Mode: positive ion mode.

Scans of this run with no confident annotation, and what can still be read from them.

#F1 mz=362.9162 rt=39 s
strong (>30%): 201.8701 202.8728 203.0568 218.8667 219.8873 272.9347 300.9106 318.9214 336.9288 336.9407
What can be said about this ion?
Losses from the precursor: CO2 to 318.9214. No confident formula. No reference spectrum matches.

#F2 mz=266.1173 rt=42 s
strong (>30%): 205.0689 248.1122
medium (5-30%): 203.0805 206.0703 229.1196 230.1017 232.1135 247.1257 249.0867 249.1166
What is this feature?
Ion formula probably C17H16NO2+. The call may need more than this one scan. Some main peaks are unassigned, so the spectrum may be mixed.

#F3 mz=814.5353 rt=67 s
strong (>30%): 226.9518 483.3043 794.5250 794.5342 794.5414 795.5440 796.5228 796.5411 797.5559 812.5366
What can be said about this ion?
Losses from the precursor: H2O to 796.5228, HF to 794.5250. No confident formula. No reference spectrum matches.

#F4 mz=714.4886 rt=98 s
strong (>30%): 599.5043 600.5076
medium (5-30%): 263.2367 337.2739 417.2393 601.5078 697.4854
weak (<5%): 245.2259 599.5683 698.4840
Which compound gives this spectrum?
Tentative formulas, best first: C37H74KNO7P+ 0.22. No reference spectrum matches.

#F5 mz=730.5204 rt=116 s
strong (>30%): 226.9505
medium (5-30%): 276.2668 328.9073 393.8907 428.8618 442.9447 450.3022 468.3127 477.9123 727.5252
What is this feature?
Tentative formulas, best first: C38H78KNO7P+ 0.13. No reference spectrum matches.

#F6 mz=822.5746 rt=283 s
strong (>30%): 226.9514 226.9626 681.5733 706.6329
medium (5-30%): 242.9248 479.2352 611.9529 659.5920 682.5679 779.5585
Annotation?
Losses from the precursor: HNCO to 779.5585. No confident formula. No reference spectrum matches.

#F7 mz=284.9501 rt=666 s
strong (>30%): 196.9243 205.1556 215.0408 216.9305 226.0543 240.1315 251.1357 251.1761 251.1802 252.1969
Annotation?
No confident formula. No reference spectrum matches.

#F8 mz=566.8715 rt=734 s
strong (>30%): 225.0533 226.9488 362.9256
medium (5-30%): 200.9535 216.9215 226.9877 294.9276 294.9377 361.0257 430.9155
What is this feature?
Reads as inorganic or metal-containing ion.

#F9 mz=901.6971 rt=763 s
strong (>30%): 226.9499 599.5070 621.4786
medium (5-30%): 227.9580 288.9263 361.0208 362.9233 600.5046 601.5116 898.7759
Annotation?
Ion formula probably C56H94NaO7+. This ion alone may not settle the call.

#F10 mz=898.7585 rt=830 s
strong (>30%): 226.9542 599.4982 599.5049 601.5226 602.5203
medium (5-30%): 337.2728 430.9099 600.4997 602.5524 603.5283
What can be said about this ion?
Ion formula probably C56H100NO7+.
Assigned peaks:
  337.2728: C21H37O3+
  599.4982: C39H67O4+
  599.5049: C39H67O4+
  601.5226: C39H69O4+
  602.5203: C38H68NO4+
  602.5524: C39H72NO3+
  603.5283: C39H71O4+

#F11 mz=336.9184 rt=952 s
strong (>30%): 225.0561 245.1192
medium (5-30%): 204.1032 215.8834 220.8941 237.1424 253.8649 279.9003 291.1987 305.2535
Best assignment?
No confident formula. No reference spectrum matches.

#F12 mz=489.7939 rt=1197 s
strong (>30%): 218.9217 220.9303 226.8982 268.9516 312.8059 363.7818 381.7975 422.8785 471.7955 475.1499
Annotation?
No confident formula. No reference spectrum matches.
